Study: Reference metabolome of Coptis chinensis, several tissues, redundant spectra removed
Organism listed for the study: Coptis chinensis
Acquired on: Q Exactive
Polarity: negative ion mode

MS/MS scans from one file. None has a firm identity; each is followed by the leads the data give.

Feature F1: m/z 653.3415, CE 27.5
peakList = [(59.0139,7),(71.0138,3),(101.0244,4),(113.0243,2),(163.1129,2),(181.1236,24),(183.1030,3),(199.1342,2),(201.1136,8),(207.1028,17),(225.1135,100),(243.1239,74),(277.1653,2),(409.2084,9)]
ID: Formula candidates: C30H53O15- 0.43. Low-mass fragments fit 59.0139 C2H3O2-.

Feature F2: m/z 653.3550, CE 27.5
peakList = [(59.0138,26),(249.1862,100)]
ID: Formula candidates: C34H53O12- 0.61. The first would be C34H54O12 as [M-H]-. Assuming C34H53O12-: assigned ions: 249.1862 C16H25O2-, 59.0138 C2H3O2-.

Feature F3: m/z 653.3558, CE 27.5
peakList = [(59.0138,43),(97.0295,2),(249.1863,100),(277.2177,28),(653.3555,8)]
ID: Formula candidates: C34H53O12- 0.42. Low-mass fragments fit 59.0138 C2H3O2-.

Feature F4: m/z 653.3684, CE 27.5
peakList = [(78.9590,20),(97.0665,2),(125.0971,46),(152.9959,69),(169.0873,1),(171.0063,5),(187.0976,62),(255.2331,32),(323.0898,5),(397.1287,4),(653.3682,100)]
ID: Fragment formulas: 255.2331 C16H31O2-, 187.0976 C9H15O4-, 152.9959 C3H6O5P-, 125.0971 C8H13O-. Tentative composition C31H58O12P-.

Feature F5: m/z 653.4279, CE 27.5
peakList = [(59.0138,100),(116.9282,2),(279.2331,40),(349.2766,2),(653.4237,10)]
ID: Fragments: 279.2331 C18H31O2-, 59.0138 C2H3O2-. Tentative composition C36H61O10-. (p = 0.52)

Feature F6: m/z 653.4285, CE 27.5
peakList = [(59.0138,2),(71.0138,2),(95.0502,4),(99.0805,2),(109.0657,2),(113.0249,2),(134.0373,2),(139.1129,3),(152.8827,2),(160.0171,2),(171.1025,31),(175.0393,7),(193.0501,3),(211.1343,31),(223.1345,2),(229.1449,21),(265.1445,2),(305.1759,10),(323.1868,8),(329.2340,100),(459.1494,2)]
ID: Formula candidates: C36H61O10- 0.53.

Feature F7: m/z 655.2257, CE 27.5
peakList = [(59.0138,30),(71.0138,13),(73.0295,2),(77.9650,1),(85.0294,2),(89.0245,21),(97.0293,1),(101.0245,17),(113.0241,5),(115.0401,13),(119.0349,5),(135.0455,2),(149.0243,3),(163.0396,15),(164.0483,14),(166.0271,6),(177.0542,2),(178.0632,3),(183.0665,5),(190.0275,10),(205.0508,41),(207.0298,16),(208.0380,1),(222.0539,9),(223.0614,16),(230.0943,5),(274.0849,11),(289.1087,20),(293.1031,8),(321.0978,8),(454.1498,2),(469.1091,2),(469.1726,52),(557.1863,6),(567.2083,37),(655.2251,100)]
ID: Tentative composition C30H39O16-. (p = 0.85)

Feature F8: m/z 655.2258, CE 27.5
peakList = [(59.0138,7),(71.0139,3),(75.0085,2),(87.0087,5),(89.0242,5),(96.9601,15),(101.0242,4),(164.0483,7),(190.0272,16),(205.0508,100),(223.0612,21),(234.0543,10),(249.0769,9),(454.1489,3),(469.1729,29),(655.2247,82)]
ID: Tentative composition C30H39O16-. (p = 0.85)

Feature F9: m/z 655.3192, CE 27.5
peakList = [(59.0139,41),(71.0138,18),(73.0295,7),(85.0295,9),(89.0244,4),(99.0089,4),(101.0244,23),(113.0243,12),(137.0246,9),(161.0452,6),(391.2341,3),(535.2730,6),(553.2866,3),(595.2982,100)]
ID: Formula candidates: C29H51O16- 0.87. Precursor loses C2H4O2 to 595.2982. Low-mass fragments fit 101.0244 C4H5O3-, 71.0138 C3H3O2-, 59.0139 C2H3O2-.

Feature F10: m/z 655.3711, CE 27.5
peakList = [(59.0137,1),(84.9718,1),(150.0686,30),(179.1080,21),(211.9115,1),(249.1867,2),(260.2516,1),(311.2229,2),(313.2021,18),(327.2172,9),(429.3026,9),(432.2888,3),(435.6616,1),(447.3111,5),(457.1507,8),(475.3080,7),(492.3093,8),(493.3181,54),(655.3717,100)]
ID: Formula candidates: C34H55O12- 0.40. Precursor loses C6H10O5 to 493.3181, C6H12O6 to 475.3080.

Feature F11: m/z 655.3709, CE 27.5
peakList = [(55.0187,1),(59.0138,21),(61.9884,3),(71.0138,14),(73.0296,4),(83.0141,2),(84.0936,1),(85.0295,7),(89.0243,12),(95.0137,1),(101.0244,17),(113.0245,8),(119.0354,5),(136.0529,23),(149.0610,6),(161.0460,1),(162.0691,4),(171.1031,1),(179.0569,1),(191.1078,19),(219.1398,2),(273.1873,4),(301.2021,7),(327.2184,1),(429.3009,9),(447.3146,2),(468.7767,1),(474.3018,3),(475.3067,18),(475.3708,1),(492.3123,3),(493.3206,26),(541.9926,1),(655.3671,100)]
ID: Tentative composition C34H55O12-. (p = 0.62)

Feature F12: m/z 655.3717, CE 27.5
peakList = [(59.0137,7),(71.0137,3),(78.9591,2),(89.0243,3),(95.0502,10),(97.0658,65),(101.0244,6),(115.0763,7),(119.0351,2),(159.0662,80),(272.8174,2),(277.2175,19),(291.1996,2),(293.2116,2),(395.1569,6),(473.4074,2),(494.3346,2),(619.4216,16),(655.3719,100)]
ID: Formula candidates: C35H51N4O8- 0.12. Low-mass fragments fit 115.0763 C6H11O2-, 97.0658 C6H9O-, 95.0502 C6H7O-.

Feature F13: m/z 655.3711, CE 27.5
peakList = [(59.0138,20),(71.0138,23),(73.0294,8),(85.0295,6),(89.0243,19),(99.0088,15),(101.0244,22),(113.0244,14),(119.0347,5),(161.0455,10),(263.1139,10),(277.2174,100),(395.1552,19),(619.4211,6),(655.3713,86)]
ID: Fragment formulas: 277.2174 C18H29O2-, 101.0244 C4H5O3-, 71.0138 C3H3O2-. Tentative composition C34H55O12-. (p = 0.84)

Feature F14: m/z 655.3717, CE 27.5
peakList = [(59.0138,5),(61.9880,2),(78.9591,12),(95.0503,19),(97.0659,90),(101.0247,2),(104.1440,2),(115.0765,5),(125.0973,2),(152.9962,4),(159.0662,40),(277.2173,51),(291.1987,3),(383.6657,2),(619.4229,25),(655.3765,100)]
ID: Low-mass fragments fit 115.0765 C6H11O2-, 97.0659 C6H9O-, 95.0503 C6H7O-.

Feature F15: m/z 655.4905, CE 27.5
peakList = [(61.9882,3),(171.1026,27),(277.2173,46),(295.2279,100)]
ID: Formula candidates: C36H67N2O8- 0.41. Low-mass fragments fit 171.1026 C9H15O3-.

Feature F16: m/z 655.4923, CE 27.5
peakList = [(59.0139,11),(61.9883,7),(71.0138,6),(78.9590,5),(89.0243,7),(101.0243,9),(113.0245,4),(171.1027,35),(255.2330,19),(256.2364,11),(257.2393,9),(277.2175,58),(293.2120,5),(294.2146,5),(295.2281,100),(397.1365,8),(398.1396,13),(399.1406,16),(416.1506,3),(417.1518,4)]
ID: Low-mass fragments fit 171.1027 C9H15O3-, 101.0243 C4H5O3-, 59.0139 C2H3O2-.
